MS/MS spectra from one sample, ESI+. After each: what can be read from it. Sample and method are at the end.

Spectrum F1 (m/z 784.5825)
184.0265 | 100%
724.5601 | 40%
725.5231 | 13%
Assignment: Ion formula C44H83NO8P+; adduct and structure open. A better scan would help confirm this. Much of the strong signal is not assigned to this ion. RT = 1218 s

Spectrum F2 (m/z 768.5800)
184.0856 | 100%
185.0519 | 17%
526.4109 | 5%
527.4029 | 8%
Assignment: Tentatively the lipid PC 36:3 (C44H82NO8P, [M+H-H2O]+). The selected precursor is its M+2 isotope peak. RT = 1183 s

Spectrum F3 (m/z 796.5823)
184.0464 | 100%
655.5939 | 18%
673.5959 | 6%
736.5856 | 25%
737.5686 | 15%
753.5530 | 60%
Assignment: Ion formula probably C45H83NO8P+. A better scan would help confirm this. RT = 1194 s

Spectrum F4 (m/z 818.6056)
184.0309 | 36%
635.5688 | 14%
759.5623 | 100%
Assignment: Ion formula probably C48H85NO7P+. A better scan would help confirm this. RT = 1188 s

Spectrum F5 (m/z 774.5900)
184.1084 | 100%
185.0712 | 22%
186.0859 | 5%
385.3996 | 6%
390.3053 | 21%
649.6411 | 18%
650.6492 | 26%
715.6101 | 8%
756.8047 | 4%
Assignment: Ion formula probably C43H83NO8P+. The selected precursor is its M+2 isotope peak. RT = 1188 s

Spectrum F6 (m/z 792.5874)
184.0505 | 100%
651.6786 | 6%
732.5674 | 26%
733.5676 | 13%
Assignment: Ion formula probably C46H83NO7P+. A better scan would help confirm this. RT = 1172 s

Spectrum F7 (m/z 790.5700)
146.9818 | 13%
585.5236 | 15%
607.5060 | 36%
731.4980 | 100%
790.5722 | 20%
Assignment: Fragments: 731.4980 C41H73NaO7P+, 585.5236 C39H69O3+, 146.9818 C2H5NaO4P+. Ion C44H82NNaO7P+, likely [M+Na]+ of C44H82NO7P; structure open. RT = 1202 s

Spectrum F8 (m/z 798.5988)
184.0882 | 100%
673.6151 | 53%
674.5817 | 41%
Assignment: Ion formula probably C45H85NO8P+. RT = 1216 s

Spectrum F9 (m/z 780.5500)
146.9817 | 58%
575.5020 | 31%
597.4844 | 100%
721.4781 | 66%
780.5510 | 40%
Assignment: Peaks explained: 721.4781 C39H71NaO8P+, 146.9817 C2H5NaO4P+. Ion C42H80NNaO8P+, likely [M+Na]+ of C42H80NO8P; structure open. RT = 1138 s

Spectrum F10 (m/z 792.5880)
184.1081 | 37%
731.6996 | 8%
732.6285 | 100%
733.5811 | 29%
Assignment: Ion formula probably C46H83NO7P+. A better scan would help confirm this. Much of the strong signal is not assigned to this ion. RT = 1200 s

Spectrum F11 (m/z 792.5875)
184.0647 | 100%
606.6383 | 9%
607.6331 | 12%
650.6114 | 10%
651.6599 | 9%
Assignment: Ion formula probably C46H83NO7P+. A better scan would help confirm this. RT = 1136 s

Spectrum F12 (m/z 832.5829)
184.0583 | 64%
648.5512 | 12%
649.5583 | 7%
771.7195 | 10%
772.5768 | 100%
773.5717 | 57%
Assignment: Probably PC 40:7, C48H82NO8P, as [M+H]+. RT = 1131 s

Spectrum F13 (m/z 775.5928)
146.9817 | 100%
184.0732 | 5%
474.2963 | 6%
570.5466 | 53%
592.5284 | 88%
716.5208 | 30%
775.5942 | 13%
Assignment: Ion formula probably C42H84N2O8P+. A better scan would help confirm this. RT = 1167 s

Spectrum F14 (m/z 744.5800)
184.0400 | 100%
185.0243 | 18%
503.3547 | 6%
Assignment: Tentatively the lipid PC O-34:3 (C42H80NO7P, [M+H]+). The selected precursor is its M+2 isotope peak. RT = 1200 s

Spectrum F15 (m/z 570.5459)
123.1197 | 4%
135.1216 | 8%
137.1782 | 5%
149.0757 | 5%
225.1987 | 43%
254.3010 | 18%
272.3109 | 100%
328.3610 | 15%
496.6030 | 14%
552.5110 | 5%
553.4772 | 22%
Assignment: Ion formula probably C35H72NO4+. A better scan would help confirm this. RT = 1195 s

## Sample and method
Species: Homo sapiens
Instrument: LTQ Velos ETD
Preparation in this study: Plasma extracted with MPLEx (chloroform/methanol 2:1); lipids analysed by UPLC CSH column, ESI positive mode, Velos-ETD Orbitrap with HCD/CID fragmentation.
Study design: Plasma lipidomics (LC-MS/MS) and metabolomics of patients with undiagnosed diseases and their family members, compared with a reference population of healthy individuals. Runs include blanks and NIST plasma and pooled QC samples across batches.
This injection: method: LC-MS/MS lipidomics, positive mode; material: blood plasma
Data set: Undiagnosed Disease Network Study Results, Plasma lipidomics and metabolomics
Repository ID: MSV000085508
